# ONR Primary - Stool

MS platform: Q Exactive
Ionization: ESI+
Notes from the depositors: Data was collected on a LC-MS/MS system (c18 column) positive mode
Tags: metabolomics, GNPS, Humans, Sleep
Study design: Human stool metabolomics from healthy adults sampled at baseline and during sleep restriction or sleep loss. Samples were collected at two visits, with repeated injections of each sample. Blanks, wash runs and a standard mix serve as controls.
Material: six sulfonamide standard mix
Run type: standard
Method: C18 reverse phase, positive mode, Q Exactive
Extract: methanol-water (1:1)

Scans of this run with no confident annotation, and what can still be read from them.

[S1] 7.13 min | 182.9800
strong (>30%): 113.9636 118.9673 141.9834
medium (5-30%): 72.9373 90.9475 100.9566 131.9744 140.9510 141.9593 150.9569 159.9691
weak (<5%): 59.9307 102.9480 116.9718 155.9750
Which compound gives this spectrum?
Reads as inorganic or metal-containing ion.

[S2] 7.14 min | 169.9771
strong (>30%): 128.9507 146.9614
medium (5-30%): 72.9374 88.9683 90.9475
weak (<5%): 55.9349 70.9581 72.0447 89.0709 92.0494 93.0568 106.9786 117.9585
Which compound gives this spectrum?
Reads as inorganic or metal-containing ion.

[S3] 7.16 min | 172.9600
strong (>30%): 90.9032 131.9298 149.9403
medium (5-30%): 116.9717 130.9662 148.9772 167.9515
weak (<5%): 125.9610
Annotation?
Reads as inorganic or metal-containing ion.

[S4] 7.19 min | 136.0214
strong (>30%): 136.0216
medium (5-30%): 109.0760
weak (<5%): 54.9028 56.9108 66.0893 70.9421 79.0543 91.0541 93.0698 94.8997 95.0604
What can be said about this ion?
No formula scored well. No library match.

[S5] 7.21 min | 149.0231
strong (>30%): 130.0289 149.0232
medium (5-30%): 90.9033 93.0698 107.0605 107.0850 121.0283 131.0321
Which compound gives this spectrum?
Tentative composition C8H5O3+.

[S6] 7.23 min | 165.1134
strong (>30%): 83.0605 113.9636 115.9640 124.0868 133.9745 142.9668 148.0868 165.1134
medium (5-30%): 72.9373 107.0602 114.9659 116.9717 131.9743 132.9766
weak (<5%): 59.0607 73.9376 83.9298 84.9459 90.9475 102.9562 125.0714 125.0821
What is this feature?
Tentative composition C8H13N4+. Much of the strong signal is not assigned to this ion.

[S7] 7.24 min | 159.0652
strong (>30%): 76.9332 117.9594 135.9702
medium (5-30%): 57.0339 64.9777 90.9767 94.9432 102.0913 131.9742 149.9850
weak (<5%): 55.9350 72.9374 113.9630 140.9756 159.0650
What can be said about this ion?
Reads as inorganic or metal-containing ion. A better scan would help confirm this.

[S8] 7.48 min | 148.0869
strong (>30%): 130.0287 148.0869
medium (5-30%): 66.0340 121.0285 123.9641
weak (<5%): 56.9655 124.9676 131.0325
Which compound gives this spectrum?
Tentative composition C8H10N3+. A better scan would help confirm this.
